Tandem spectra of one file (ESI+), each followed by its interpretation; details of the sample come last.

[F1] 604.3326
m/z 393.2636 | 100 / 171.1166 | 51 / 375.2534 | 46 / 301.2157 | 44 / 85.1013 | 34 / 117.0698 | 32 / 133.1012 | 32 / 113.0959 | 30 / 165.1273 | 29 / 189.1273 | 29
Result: C29H50NO12+; most likely C29H46O12 as [M+NH4]+. No structure assigned. Observed at 204 s.
Assigned peaks: 85.1013 C6H13+; 113.0959 C7H13O+; 117.0698 C9H9+; 133.1012 C10H13+; 165.1273 C11H17O+; 171.1166 C13H15+; 189.1273 C13H17O+; 301.2157 C20H29O2+; 375.2534 C23H35O4+; 393.2636 C23H37O5+

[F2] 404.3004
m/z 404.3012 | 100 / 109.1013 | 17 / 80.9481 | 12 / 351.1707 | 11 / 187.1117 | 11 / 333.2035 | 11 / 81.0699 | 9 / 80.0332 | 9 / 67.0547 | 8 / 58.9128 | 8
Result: Composition C21H42NO6+; not identified further. A better scan would help confirm this. Observed at 205 s.

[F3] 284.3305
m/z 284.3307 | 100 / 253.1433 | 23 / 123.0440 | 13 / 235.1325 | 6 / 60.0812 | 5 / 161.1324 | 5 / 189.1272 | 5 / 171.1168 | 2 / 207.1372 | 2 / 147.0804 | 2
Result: By mass alone: 60.0812 C3H10N+. Observed at 206 s.

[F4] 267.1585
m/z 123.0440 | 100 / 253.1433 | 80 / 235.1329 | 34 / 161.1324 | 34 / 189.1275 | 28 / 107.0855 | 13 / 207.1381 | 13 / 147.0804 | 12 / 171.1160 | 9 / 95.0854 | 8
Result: C15H23O4+; most likely C15H22O4 as [M+H]+. No structure assigned. Observed at 207 s.
Assigned peaks: 95.0854 C7H11+; 107.0855 C8H11+; 123.0440 C7H7O2+; 147.0804 C10H11O+; 161.1324 C12H17+; 171.1160 C13H15+ loss of C2H8O4; 189.1275 C13H17O+ loss of C2H6O3; 207.1381 C13H19O2+ loss of C2H4O2; 235.1329 C14H19O3+ loss of CH4O; 253.1433 C14H21O4+ loss of CH2

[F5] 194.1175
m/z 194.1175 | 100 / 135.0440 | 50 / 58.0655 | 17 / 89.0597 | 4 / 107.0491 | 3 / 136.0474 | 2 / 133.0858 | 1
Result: C11H16NO2+; most likely C11H16NO2 as [M]+. No structure assigned. Observed at 207 s.
Assigned peaks: 58.0655 C3H8N+; 107.0491 C7H7O+ loss of C4H9NO; 135.0440 C8H7O2+ loss of C3H9N; 194.1175 C11H16NO2+ precursor
Structure candidates for C11H16NO2 [M]+, most likely first: (4-carboxyphenyl)methyl-trimethylazanium, C[N+](C)(C)Cc1ccc(C(=O)O)cc1 (0.57); (3-carboxyphenyl)methyl-trimethylazanium, C[N+](C)(C)Cc1cccc(C(=O)O)c1 (0.06); not listed (0.37)

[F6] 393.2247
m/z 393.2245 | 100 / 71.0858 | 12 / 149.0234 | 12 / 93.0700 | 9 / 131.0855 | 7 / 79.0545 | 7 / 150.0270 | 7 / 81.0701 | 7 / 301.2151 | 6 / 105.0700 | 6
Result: Ion formula probably C20H34NaO6+. Observed at 208 s.
Assigned peaks: 71.0858 C5H11+; 79.0545 C6H7+; 81.0701 C6H9+; 93.0700 C7H9+; 105.0700 C8H9+; 131.0855 C10H11+; 149.0234 C8H5O3+; 393.2245 C20H34NaO6+ precursor

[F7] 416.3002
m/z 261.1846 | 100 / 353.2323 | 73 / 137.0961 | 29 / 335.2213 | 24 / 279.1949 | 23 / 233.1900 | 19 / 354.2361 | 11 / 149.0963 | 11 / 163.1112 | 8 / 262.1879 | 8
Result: Ion formula probably C22H42NO6+. This ion alone may not settle the call. Much of the strong signal is not assigned to this ion. Observed at 209 s.

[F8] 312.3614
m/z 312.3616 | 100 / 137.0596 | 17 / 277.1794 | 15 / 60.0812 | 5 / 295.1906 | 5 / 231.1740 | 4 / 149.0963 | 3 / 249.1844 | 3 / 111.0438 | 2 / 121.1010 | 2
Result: Ion formula probably C21H46N+. A better scan would help confirm this. Observed at 210 s.

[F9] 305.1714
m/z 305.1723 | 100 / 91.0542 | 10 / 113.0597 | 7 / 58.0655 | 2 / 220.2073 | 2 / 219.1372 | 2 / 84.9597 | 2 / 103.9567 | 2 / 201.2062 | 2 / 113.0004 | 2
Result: Ion formula probably C16H26NaO4+. A better scan would help confirm this. Observed at 211 s.
Assigned peaks: 91.0542 C7H7+; 113.0597 C6H9O2+; 219.1372 C14H19O2+ loss of C2H7NaO2; 305.1723 C16H26NaO4+ precursor

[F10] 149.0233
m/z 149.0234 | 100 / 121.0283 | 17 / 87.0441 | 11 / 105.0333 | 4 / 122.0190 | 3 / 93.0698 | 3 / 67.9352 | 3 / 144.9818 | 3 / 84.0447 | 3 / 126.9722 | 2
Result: Composition C8H5O3+; not identified further. Observed at 212 s.

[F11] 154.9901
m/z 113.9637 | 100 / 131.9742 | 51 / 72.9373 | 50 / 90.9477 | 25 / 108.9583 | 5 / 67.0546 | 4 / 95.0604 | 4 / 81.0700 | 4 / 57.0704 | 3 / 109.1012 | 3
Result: Reads as inorganic or metal-containing ion. Observed at 213 s.

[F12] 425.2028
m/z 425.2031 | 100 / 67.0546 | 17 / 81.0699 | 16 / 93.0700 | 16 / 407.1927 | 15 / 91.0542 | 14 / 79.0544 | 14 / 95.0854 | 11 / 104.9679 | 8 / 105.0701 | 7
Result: Losses from the precursor: H2O to 407.1927. Ranked ion formulas (unconfirmed): C18H33O11+ 0.68; C19H29N4O7+ 0.30. The first would be C18H32O11 as [M+H]+. If C18H33O11+: main product ions: 407.1927 C18H31O10+, 105.0701 C8H9+, 95.0854 C7H11+, 93.0700 C7H9+, 91.0542 C7H7+, 81.0699 C6H9+, 79.0544 C6H7+, 67.0546 C5H7+. Observed at 213 s.

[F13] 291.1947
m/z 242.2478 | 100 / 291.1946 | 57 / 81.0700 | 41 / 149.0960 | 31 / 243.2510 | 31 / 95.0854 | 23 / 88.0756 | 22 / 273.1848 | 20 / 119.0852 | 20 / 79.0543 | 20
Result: Ion formula probably C18H27O3+. Observed at 213 s.
Assigned peaks: 79.0543 C6H7+; 81.0700 C6H9+; 95.0854 C7H11+; 119.0852 C9H11+; 149.0960 C10H13O+; 273.1848 C18H25O2+ loss of H2O; 291.1946 C18H27O3+ precursor

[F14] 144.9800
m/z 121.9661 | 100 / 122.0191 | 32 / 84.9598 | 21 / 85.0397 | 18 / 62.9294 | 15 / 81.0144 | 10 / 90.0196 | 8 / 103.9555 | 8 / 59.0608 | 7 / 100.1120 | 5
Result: Losses from the precursor: C2H4O2 to 84.9598. Observed at 213 s.

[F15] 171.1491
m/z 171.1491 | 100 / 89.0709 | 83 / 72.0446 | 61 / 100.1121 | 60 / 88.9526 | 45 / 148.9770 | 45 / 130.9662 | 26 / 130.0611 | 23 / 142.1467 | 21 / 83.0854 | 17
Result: C9H19N2O+; most likely C9H18N2O as [M+H]+. No structure assigned. Observed at 214 s.
Assigned peaks: 72.0446 C3H6NO+ loss of C6H13N; 83.0854 C6H11+ loss of C3H8N2O; 89.0709 C3H9N2O+ loss of C6H10; 100.1121 C6H14N+ loss of C3H5NO; 171.1491 C9H19N2O+ precursor
Structure candidates for C9H18N2O [M+H]+, most likely first: 3-Cyclohexyl-1,1-dimethylurea, CN(C)C(=O)NC1CCCCC1 (0.32); 1-Cyclohexyl-3-ethylurea, CCNC(=O)NC1CCCCC1 (0.04); not listed (0.64)

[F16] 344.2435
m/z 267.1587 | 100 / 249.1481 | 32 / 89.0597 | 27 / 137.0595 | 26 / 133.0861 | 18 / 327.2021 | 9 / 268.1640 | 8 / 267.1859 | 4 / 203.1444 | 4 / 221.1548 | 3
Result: C18H34NO5+; most likely C18H30O5 as [M+NH4]+. No structure assigned. A better scan would help confirm this. Observed at 214 s.
Assigned peaks: 137.0595 C8H9O2+; 249.1481 C15H21O3+ loss of C3H13NO2; 267.1587 C15H23O4+ loss of C3H11NO

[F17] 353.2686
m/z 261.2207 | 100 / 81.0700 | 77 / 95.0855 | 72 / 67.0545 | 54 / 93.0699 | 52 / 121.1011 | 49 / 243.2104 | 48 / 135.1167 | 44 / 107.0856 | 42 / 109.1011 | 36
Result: A weak lead: MG 18:3, C21H36O4, [M+H]+. Observed at 215 s.
Assigned peaks: 67.0545 C5H7+; 81.0700 C6H9+; 93.0699 C7H9+; 95.0855 C7H11+; 107.0856 C8H11+; 109.1011 C8H13+; 121.1011 C9H13+; 135.1167 C10H15+; 243.2104 C18H27+; 261.2207 C18H29O+ loss of C3H8O3

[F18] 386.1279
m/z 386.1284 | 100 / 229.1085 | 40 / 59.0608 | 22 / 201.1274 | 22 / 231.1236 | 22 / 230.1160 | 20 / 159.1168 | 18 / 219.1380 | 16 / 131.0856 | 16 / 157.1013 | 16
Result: Ion formula probably C18H20N5O3S+. A better scan would help confirm this. Observed at 217 s.
Assigned peaks: 59.0608 C2H7N2+; 131.0856 C10H11+; 157.1013 C12H13+; 159.1168 C12H15+; 201.1274 C14H17O+; 229.1085 C12H13N4O+; 230.1160 C12H14N4O+•; 231.1236 C12H15N4O+; 386.1284 C18H20N5O3S+ precursor

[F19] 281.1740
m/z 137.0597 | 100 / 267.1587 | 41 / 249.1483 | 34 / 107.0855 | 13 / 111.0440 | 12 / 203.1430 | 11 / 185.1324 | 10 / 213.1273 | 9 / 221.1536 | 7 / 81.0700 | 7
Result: C16H25O4+; most likely C16H24O4 as [M+H]+. No structure assigned. Observed at 218 s.
Assigned peaks: 81.0700 C6H9+; 107.0855 C8H11+; 111.0440 C6H7O2+; 137.0597 C8H9O2+; 185.1324 C14H17+ loss of C2H8O4; 203.1430 C14H19O+ loss of C2H6O3; 213.1273 C15H17O+ loss of CH8O3; 221.1536 C14H21O2+ loss of C2H4O2; 249.1483 C15H21O3+ loss of CH4O; 267.1587 C15H23O4+ loss of CH2

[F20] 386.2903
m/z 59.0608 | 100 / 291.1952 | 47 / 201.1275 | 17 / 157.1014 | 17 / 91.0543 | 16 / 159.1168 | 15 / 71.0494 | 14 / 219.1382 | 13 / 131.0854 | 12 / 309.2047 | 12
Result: Composition C21H40NO5+; not identified further. This ion alone may not settle the call. Observed at 219 s.
Assigned peaks: 71.0494 C4H7O+; 91.0543 C7H7+; 131.0854 C10H11+; 157.1014 C12H13+; 159.1168 C12H15+; 201.1275 C14H17O+; 291.1952 C18H27O3+ loss of C3H13NO2; 309.2047 C18H29O4+ loss of C3H11NO

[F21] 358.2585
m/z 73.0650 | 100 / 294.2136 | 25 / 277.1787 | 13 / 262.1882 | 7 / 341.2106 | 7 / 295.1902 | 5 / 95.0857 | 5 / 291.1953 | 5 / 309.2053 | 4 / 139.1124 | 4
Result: Ion formula probably C19H36NO5+. Observed at 221 s.
Assigned peaks: 73.0650 C4H9O+; 95.0857 C7H11+; 139.1124 C9H15O+; 277.1787 C17H25O3+ loss of C2H11NO2; 291.1953 C18H27O3+ loss of CH9NO2; 295.1902 C17H27O4+ loss of C2H9NO; 309.2053 C18H29O4+ loss of CH7NO

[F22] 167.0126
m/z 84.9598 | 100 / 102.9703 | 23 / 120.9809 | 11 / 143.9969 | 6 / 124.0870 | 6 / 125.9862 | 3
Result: Reads as inorganic or metal-containing ion. Observed at 221 s.

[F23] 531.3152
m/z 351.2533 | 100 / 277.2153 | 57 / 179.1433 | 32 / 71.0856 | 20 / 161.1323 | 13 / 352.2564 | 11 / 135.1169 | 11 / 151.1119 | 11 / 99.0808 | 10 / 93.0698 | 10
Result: A weak lead: MGMG 18:3;O, C27H46O10, [M+H]+. Observed at 223 s.
Assigned peaks: 71.0856 C5H11+; 93.0698 C7H9+; 99.0808 C6H11O+; 135.1169 C10H15+; 151.1119 C10H15O+; 161.1323 C12H17+; 179.1433 C12H19O+; 277.2153 C18H29O2+; 351.2533 C21H35O4+

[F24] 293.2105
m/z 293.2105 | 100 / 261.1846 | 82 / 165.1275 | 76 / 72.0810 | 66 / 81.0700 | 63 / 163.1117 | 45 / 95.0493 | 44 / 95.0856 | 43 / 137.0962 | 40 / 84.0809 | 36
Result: Losses from the precursor: CH4O to 261.1846. By mass alone: 165.1275 C11H17O+, 163.1117 C11H15O+, 137.0962 C9H13O+, 95.0856 C7H11+, 95.0493 C6H7O+, 84.0809 C5H10N+, 81.0700 C6H9+, 72.0810 C4H10N+. Observed at 224 s.

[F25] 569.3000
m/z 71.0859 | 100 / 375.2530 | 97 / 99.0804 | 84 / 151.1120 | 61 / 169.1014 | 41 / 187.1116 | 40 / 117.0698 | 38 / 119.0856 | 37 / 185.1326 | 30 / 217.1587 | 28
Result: By mass alone: 169.1014 C13H13+, 151.1120 C10H15O+, 119.0856 C9H11+, 117.0698 C9H9+, 99.0804 C6H11O+, 71.0859 C5H11+. Ranked ion formulas (unconfirmed): C35H41N2O5+ 0.09. Observed at 226 s.

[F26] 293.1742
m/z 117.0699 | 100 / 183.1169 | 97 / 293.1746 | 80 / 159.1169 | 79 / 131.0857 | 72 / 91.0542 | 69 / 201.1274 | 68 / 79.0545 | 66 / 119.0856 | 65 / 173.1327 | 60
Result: By mass alone: 173.1327 C13H17+, 159.1169 C12H15+, 131.0857 C10H11+, 119.0856 C9H11+, 117.0699 C9H9+, 91.0542 C7H7+, 79.0545 C6H7+. Observed at 228 s.

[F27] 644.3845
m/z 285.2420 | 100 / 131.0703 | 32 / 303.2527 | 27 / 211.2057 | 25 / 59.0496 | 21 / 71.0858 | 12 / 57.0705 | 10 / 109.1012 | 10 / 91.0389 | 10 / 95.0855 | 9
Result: Ion formula probably C29H58NO14+. Observed at 230 s.
Assigned peaks: 57.0705 C4H9+; 59.0496 C3H7O+; 71.0858 C5H11+; 91.0389 C3H7O3+; 95.0855 C7H11+; 109.1012 C8H13+; 131.0703 C6H11O3+; 211.2057 C14H27O+; 285.2420 C17H33O3+; 303.2527 C17H35O4+

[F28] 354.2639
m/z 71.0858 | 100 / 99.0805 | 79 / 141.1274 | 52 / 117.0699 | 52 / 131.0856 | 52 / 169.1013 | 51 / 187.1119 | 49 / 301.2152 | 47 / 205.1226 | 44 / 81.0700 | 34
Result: C20H36NO4+; most likely C20H32O4 as [M+NH4]+. No structure assigned. Observed at 232 s.
Assigned peaks: 71.0858 C5H11+; 81.0700 C6H9+; 99.0805 C6H11O+; 117.0699 C9H9+; 131.0856 C10H11+; 141.1274 C9H17O+; 169.1013 C13H13+; 187.1119 C13H15O+; 301.2152 C20H29O2+ loss of 2 H2O + NH3

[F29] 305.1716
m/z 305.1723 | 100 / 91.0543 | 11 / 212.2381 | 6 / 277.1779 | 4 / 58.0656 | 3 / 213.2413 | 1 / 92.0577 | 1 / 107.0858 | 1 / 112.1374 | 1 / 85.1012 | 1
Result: C16H26NaO4+; most likely C16H26O4 as [M+Na]+. No structure assigned. Observed at 234 s.
Assigned peaks: 85.1012 C6H13+; 91.0543 C7H7+; 107.0858 C8H11+; 277.1779 C15H26NaO3+ loss of CO; 305.1723 C16H26NaO4+ precursor

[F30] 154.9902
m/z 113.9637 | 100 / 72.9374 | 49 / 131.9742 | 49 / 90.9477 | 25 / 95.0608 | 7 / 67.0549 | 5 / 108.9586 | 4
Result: Reads as inorganic or metal-containing ion. Observed at 234 s.

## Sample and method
Source given for the study: environmental samples
Acquired on: Q Exactive
Preparation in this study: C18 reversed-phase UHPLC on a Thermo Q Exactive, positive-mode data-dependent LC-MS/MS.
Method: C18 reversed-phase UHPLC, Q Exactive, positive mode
Dataset: EMP 500 Metabolomics
Accession: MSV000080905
